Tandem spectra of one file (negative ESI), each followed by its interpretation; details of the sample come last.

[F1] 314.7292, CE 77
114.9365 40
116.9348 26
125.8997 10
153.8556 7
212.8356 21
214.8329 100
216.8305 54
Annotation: Reads as inorganic or metal-containing ion. Confidence 0.80. Elutes at 0.1 min.

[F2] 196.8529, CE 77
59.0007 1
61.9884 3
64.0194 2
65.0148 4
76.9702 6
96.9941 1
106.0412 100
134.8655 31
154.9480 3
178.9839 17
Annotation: Reads as inorganic or metal-containing ion. Confidence 0.80. The spectrum may be mixed. Elutes at 0.2 min.

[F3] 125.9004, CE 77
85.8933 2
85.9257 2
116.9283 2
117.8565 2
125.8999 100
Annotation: Reads as inorganic or metal-containing ion. Confidence 0.65. Elutes at 0.2 min.

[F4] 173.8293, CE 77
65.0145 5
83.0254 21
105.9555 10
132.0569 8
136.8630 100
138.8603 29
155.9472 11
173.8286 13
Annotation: Reads as inorganic or metal-containing ion. Confidence 0.80. Elutes at 0.4 min.

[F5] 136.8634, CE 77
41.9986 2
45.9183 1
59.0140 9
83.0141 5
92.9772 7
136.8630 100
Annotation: No formula scored well. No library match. Elutes at 0.2 min.

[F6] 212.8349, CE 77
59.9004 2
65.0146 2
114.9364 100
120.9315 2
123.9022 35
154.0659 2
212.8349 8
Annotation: Reads as inorganic or metal-containing ion. Confidence 0.80. Elutes at 0.4 min.

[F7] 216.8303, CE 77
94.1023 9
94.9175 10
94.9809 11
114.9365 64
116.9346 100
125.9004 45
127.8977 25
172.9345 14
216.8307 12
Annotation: Reads as inorganic or metal-containing ion. Confidence 0.80. Elutes at 0.2 min.

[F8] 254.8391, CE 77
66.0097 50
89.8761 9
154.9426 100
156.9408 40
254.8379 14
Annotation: Reads as inorganic or metal-containing ion. Confidence 0.65. The spectrum may be mixed. Elutes at 0.5 min.

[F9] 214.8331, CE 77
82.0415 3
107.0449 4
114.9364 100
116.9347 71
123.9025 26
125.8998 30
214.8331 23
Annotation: Reads as inorganic or metal-containing ion. Confidence 0.80. Elutes at 0.2 min.

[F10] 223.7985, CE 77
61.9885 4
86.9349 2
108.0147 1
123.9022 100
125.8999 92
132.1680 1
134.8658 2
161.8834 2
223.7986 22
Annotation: Reads as inorganic or metal-containing ion. This scan alone may not settle the call. Confidence 0.78. Elutes at 0.3 min.

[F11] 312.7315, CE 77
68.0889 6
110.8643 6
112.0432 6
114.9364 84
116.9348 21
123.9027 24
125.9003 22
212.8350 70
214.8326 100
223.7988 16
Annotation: Reads as inorganic or metal-containing ion. Confidence 0.80. Elutes at 0.1 min.

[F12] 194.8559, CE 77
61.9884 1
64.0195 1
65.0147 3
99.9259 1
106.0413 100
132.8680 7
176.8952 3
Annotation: Reads as inorganic or metal-containing ion. This scan alone may not settle the call. Confidence 0.78. The spectrum may be mixed. Elutes at 0.1 min.

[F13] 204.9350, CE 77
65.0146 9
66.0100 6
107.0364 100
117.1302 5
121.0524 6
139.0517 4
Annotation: No formula scored well. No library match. Elutes at 0.5 min.

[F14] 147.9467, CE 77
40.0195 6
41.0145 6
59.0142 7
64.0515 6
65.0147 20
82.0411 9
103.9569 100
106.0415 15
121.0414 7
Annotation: Reads as inorganic or metal-containing ion. Confidence 0.80. The spectrum may be mixed. Elutes at 0.2 min.

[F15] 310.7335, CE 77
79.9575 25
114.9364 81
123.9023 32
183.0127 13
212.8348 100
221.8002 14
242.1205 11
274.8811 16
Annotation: Reads as inorganic or metal-containing ion. Confidence 0.80. Elutes at 0.1 min.

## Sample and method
Instrument: Thermo Orbitrap Exploris 240
Run type: blank
Run details: material: Bacterial cells
Project: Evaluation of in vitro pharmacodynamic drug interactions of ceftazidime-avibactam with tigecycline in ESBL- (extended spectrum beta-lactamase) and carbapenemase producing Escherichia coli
